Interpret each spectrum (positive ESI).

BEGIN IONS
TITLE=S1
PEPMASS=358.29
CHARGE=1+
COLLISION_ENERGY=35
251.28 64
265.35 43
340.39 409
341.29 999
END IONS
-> Best ion formula, uncertain: C20H40NO4+. This scan alone may not settle the call. Confidence 0.88. Elutes at 5030 s.

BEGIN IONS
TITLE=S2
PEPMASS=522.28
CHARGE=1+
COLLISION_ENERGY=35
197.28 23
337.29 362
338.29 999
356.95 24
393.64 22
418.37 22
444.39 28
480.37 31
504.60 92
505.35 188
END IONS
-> Best ion formula, uncertain: C24H45NO9P+. This spectrum alone may not be enough to confirm it. Elutes at 5031 s.

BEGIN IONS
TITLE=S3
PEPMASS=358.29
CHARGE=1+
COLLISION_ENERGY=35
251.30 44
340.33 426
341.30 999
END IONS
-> Best ion formula, uncertain: C20H40NO4+. This scan alone may not settle the call. Elutes at 5034 s.

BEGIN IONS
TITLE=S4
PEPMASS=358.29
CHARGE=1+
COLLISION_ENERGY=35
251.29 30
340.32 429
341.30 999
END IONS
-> Best ion formula, uncertain: C20H40NO4+. This scan alone may not settle the call. Elutes at 5035 s.

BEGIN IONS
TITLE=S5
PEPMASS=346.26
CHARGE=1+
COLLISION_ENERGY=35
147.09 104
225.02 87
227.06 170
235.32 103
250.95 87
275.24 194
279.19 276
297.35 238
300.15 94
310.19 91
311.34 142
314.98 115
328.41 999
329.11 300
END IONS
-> Best ion formula, uncertain: C18H36NO5+. This spectrum alone may not be enough to confirm it. Elutes at 5036 s.

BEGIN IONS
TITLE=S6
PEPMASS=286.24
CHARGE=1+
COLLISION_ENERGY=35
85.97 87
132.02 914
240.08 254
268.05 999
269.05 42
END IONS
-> Best ion formula, uncertain: C16H32NO3+. This spectrum alone may not be enough to confirm it. Elutes at 5037 s.

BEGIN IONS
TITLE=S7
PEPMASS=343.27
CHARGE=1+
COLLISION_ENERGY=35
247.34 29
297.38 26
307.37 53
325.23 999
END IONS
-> Best ion formula, uncertain: C20H39O2S+. This spectrum alone may not be enough to confirm it. Elutes at 5040 s.

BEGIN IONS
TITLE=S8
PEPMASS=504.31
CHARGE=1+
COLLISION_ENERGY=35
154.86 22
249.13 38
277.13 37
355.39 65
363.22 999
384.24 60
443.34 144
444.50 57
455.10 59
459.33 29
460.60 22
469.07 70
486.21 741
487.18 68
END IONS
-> Best ion formula, uncertain: C25H47NO7P+. This spectrum alone may not be enough to confirm it. Confidence 0.80. Elutes at 5040 s.

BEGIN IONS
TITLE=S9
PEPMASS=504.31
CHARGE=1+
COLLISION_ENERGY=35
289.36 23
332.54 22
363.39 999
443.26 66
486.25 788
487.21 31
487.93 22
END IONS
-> Best ion formula, uncertain: C25H47NO7P+. This spectrum alone may not be enough to confirm it. Elutes at 5042 s.

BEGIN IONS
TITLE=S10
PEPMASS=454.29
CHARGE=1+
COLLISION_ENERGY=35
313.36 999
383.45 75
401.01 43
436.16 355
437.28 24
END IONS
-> Best ion formula, uncertain: C21H45NO7P+. This spectrum alone may not be enough to confirm it. Elutes at 5042 s.

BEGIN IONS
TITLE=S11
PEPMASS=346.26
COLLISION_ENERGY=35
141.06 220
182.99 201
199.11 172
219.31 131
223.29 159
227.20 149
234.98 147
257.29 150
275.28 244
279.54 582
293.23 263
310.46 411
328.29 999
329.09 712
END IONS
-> Best ion formula, uncertain: C18H36NO5+. This spectrum alone may not be enough to confirm it. Elutes at 5042 s.

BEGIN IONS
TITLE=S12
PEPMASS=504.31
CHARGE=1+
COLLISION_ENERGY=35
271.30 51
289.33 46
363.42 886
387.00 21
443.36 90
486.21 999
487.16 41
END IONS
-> Best ion formula, uncertain: C25H47NO7P+. This spectrum alone may not be enough to confirm it. Elutes at 5044 s.

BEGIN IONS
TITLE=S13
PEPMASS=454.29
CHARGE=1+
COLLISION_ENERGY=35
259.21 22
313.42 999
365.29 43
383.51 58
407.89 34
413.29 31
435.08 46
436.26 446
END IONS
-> Best ion formula, uncertain: C21H45NO7P+. This spectrum alone may not be enough to confirm it. Elutes at 5045 s.

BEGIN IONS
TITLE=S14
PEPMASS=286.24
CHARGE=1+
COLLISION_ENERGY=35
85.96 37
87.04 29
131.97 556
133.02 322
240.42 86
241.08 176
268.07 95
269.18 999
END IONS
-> Best ion formula, uncertain: C16H32NO3+. This spectrum alone may not be enough to confirm it. Elutes at 5047 s.

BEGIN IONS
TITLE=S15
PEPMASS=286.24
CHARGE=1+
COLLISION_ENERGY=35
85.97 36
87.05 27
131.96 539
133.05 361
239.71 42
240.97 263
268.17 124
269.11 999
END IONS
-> Best ion formula, uncertain: C16H32NO3+. This spectrum alone may not be enough to confirm it. Elutes at 5049 s.

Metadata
Listed for the study as a whole: food metagenome, blank sample
Acquired on: LTQ-FT (Thermo Fisher Scientific)
Sample: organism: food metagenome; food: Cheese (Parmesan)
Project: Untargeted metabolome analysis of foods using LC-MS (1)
